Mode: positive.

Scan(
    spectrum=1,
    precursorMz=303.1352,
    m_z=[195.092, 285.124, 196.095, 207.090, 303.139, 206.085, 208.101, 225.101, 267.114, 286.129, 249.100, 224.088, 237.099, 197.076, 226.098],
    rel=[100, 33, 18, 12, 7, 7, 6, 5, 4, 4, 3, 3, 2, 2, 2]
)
[M+H]+ of C16H18N2O4; best candidate, uncertain: Aspergillspin B, OCC(O)C(O)CC(O)c1nccc2c1[nH]c1ccccc12. Confidence 0.63. Retention 2.4 min.
Fragment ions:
- 195.092 C13H11N2+
- 225.101 C14H13N2O+
- 267.114 C16H15N2O2+
- 285.124 C16H17N2O3+
Ranked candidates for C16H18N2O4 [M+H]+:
- Aspergillspin B, OCC(O)C(O)CC(O)c1nccc2c1[nH]c1ccccc12 (0.63)
- other (0.37)

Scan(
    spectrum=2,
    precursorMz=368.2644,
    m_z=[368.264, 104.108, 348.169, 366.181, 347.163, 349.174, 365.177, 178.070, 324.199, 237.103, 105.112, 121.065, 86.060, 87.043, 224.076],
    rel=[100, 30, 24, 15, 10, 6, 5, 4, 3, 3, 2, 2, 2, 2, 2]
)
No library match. Formula: undetermined. Small ions: 104.108 C5H14NO+, 87.043 C4H7O2+, 86.060 C4H8NO+. Often a marker: 104.108 (choline); isomers are possible. Retention 2.9 min.

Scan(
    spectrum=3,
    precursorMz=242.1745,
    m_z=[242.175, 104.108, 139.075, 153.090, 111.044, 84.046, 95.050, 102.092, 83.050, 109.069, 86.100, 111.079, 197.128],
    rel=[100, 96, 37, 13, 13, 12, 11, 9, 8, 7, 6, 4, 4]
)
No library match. Ranked ion formulas (unconfirmed): C13H24NO3+ 0.59. If right, neutral C13H23NO3, [M+H]+. Under C13H24NO3+: main product ions: 153.090 C9H13O2+, 139.075 C8H11O2+, 111.044 C6H7O2+, 104.108 C5H14NO+, 102.092 C5H12NO+, 95.050 C6H7O+, 84.046 C4H6NO+, 83.050 C5H7O+. Retention 2.9 min.

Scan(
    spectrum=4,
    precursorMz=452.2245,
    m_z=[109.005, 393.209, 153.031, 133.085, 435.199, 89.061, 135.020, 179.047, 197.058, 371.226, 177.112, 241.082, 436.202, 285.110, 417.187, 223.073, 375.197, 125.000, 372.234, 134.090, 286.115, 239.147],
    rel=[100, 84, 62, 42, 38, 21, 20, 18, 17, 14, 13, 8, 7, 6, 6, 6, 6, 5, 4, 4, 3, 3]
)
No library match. Ranked ion formulas (unconfirmed): C22H34N3O5S+ 0.13. Mass differences fit NH3 to 435.199. Small ions: 89.061 C4H9O2+. Often a marker: 89.061 (polyethylene glycol unit); isomers are possible. Retention 2.9 min.

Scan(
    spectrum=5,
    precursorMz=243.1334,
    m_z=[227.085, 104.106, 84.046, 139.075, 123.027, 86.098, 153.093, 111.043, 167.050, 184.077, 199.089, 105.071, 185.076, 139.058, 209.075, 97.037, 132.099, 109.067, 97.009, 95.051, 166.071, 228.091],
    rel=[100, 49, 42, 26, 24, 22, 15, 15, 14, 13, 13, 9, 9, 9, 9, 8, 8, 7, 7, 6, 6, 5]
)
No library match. Formula: undetermined. Small ions: 109.067 C7H9O+, 105.071 C8H9+, 104.106 C5H14NO+, 86.098 C5H12N+, 84.046 C4H6NO+. Often a marker: 104.106 (choline), 86.098 (leucine or isoleucine immonium), 84.046 (glutamate or glutamine fragment); isomers are possible. Retention 3.0 min.

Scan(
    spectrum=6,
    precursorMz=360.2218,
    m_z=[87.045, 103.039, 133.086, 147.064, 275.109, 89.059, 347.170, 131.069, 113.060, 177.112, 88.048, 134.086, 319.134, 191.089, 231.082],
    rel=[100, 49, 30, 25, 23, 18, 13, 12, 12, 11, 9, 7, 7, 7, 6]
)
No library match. Ranked ion formulas (unconfirmed): C18H34NO4S+ 0.56. If right, neutral C18H33NO4S, [M+H]+. Under C18H34NO4S+: assigned ions: 191.089 C12H15S+, 131.069 C6H11O3+, 113.060 C6H9O2+, 103.039 C4H7O3+, 87.045 C4H7O2+. Retention 3.0 min.

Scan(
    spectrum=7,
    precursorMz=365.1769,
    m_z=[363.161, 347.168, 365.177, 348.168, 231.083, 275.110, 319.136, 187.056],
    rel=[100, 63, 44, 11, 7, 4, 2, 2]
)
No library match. Ranked ion formulas (unconfirmed): C23H25O4+ 0.84; C20H29O4S+ 0.11. If right, neutral C23H24O4, [M+H]+. Under C23H25O4+: fragment formulas: 347.168 C23H23O3+, 231.083 C17H11O+. Mass differences fit H2O to 347.168. Retention 3.0 min.

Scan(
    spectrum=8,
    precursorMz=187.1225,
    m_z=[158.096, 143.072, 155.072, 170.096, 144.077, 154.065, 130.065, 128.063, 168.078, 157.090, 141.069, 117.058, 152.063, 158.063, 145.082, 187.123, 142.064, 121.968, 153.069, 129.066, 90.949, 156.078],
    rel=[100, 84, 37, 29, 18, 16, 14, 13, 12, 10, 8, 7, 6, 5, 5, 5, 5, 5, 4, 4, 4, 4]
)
[M+H]+ of C12H14N2; best candidate, uncertain: Tetrahydroharman, CC1NCCc2c1[nH]c1ccccc21. Confidence 0.62. Retention 3.0 min.
Fragment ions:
- 130.065 C9H8N+
- 141.069 C11H9+
- 142.064 C10H8N+
- 158.096 C11H12N+
- 170.096 C12H12N+
- 187.123 C12H15N2+ precursor
Ranked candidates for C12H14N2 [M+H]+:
- Tetrahydroharman, CC1NCCc2c1[nH]c1ccccc21 (0.62)
- 1-methyl-2,3,4,5-tetrahydro-1H-pyrido[4,3-b]indole, CC1NCCc2[nH]c3ccccc3c21 (0.06)
- other (0.32)

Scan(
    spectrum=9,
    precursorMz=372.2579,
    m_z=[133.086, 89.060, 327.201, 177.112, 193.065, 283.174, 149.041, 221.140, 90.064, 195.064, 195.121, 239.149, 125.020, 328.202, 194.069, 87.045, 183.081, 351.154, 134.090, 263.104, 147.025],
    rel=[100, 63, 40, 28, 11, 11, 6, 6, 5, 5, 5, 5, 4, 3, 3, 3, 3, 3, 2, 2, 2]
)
C16H38NO8+; most likely C16H34O8 as [M+NH4]+. No structure assigned. Confidence 0.86. Retention 3.1 min.
Fragment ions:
- 89.060 C4H9O2+
- 133.086 C6H13O3+
- 177.112 C8H17O4+
- 239.149 C10H23O6+
- 283.174 C12H27O7+
- 327.201 C14H31O8+
Ranked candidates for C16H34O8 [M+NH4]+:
- CCOCCOCCOCCOCCOCCOCCOCCO (0.30)
- CCC(O)COCCOCCOCCOCCOCCOCCO (0.05)
- other (0.65)

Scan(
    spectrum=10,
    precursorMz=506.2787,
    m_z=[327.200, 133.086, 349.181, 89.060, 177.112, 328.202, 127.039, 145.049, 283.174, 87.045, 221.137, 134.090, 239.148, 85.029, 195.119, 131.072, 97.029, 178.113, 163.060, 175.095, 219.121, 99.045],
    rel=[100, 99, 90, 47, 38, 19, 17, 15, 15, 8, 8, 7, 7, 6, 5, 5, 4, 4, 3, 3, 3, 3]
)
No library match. Formula: undetermined. Small ions: 89.060 C4H9O2+, 87.045 C4H7O2+, 85.029 C4H5O2+. Often a marker: 89.060 (polyethylene glycol unit); isomers are possible. Retention 3.1 min.

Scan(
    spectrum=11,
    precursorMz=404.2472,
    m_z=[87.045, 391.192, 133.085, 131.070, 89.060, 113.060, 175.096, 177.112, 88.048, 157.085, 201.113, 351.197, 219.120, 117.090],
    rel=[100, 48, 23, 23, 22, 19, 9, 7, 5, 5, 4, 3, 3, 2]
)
Best ion formula, uncertain: C16H38NO10+. The call may need more than this one scan. Confidence 0.68. Retention 3.2 min.
Fragment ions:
- 87.045 C4H7O2+
- 89.060 C4H9O2+
- 113.060 C6H9O2+
- 131.070 C6H11O3+
- 133.085 C6H13O3+
- 157.085 C8H13O3+
- 175.096 C8H15O4+
- 177.112 C8H17O4+
Ranked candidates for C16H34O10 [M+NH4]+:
- OCCOCC(COCCOCC(COCCO)OCCO)OCCO (0.09)
- OCCOCCOCC(O)COCCOCC(O)COCCOCCO (in silico) (0.04)
- OCCOCC(COCCO)OCCOC(COCCO)COCCO (in silico) (0.03)
- other (0.84)

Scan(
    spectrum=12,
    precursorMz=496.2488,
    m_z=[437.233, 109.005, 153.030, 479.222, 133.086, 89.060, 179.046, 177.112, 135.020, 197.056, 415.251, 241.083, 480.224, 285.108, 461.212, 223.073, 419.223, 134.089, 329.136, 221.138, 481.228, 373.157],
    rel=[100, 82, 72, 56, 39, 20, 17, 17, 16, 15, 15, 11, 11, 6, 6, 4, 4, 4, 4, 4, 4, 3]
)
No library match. Ranked ion formulas (unconfirmed): C24H38N3O6S+ 0.54; C27H34N3O6+ 0.08. Under C24H38N3O6S+: main product ions: 479.222 C24H35N2O6S+, 461.212 C24H33N2O5S+, 285.108 C12H17N2O6+, 223.073 C10H11N2O4+, 197.056 C8H9N2O4+, 179.046 C8H7N2O3+, 153.030 C6H5N2O3+, 109.005 C4HN2O2+. Mass differences fit NH3 to 479.222. Retention 3.2 min.

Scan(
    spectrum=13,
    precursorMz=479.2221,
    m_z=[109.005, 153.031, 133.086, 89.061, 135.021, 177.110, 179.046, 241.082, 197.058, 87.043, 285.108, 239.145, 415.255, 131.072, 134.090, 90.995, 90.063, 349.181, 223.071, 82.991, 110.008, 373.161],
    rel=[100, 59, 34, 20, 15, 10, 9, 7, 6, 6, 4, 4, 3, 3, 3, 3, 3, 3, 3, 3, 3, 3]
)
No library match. Formula: undetermined. Small ions: 89.061 C4H9O2+, 87.043 C4H7O2+. Often a marker: 89.061 (polyethylene glycol unit); isomers are possible. Retention 3.2 min.

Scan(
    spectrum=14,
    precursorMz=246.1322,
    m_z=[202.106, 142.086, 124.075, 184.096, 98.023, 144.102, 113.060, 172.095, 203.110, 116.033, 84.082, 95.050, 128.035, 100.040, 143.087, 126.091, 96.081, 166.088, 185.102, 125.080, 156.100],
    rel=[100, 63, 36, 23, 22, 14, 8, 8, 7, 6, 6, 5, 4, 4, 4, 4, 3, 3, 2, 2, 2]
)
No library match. Ranked ion formulas (unconfirmed): C11H20NO5+ 0.37. Small ions: 116.033 C4H6NO3+, 84.082 C5H10N+. Retention 3.2 min.

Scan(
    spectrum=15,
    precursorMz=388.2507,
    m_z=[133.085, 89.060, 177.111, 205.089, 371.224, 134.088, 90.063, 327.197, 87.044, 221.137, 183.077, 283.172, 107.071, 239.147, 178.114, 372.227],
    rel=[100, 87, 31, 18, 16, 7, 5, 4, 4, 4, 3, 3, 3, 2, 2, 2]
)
[M+NH4]+ of C16H34O9, probably Octaethylene glycol, OCCOCCOCCOCCOCCOCCOCCOCCO. This scan alone may not settle the call. Confidence 0.84. Retention 3.3 min.
Fragment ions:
- 89.060 C4H9O2+
- 133.085 C6H13O3+
Ranked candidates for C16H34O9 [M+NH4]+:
- Octaethylene glycol, OCCOCCOCCOCCOCCOCCOCCOCCO (0.84)
- other (0.16)

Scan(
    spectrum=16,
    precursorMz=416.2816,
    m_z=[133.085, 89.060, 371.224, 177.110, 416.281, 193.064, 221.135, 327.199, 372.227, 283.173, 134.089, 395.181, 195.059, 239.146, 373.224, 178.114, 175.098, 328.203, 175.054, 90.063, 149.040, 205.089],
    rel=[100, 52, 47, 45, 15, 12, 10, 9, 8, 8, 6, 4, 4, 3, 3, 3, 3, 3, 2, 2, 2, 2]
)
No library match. Formula: undetermined. Mass differences fit C2H7N to 371.224. Small ions: 89.060 C4H9O2+. Often a marker: 89.060 (polyethylene glycol unit); isomers are possible. Retention 3.3 min.

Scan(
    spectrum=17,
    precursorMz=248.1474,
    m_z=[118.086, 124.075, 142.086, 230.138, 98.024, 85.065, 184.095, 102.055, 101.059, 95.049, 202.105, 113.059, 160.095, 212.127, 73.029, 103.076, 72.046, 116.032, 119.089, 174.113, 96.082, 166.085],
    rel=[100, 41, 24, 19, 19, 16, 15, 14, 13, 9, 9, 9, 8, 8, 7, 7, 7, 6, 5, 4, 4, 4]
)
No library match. Formula: undetermined. Mass differences fit H2O to 230.138. Small ions: 118.086 C5H12NO2+, 102.055 C4H8NO2+, 73.029 C3H5O2+. Retention 3.4 min.

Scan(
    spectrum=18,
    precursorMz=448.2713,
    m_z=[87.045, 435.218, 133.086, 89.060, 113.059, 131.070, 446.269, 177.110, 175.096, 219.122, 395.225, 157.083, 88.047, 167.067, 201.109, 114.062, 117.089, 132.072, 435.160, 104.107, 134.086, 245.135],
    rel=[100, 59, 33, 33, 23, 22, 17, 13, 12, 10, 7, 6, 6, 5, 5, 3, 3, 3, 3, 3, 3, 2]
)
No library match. Formula: undetermined. Small ions: 89.060 C4H9O2+, 87.045 C4H7O2+. Often a marker: 89.060 (polyethylene glycol unit); isomers are possible. Retention 3.4 min.

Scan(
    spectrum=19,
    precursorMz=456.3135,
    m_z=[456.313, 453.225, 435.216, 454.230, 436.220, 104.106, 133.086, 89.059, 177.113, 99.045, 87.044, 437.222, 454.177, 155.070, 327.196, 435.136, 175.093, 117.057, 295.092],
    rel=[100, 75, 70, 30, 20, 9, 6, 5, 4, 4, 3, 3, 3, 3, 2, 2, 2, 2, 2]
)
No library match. Formula: undetermined. Small ions: 104.106 C5H14NO+, 89.059 C4H9O2+. Retention 3.4 min.

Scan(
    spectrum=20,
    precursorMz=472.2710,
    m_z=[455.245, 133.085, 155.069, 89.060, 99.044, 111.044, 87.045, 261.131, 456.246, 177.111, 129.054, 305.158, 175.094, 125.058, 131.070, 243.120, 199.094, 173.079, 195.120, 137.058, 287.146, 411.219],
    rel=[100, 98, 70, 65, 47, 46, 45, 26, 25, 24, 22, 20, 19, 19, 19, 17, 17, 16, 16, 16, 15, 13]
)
Composition C20H42NO11+; not identified further. This scan alone may not settle the call. Retention 3.4 min.

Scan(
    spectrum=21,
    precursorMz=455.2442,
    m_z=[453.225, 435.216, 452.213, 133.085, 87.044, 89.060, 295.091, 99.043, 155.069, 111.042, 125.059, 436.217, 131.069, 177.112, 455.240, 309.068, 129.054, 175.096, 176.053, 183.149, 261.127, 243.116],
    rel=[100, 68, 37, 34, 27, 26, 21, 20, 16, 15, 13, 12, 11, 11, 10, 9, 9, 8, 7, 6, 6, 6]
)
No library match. Formula: undetermined. Small ions: 89.060 C4H9O2+, 87.044 C4H7O2+. Often a marker: 89.060 (polyethylene glycol unit); isomers are possible. Retention 3.4 min.

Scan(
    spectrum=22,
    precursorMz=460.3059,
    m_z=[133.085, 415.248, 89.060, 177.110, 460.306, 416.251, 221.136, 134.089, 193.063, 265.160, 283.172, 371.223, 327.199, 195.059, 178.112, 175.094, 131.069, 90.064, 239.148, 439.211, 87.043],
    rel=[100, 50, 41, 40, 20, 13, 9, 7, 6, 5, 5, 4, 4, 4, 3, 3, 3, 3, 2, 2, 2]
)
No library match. Formula: undetermined. Mass differences fit C2H7N to 415.248. Small ions: 89.060 C4H9O2+. Often a marker: 89.060 (polyethylene glycol unit); isomers are possible. Retention 3.5 min.

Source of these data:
Source given for the study: food metagenome
Acquired on: maXis
Study design: Untargeted LC-MS/MS metabolomics of non-fermented liquid foods and beverages such as sauces, juices, milks and sodas, from the Global FoodOmics project. Samples are ethanol extracts of diverse food items, with blanks and a standard mix as controls.
Extract: ethanol
Method: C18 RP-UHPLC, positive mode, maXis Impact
Study: GFOP - Food - Plate8 normalLQ
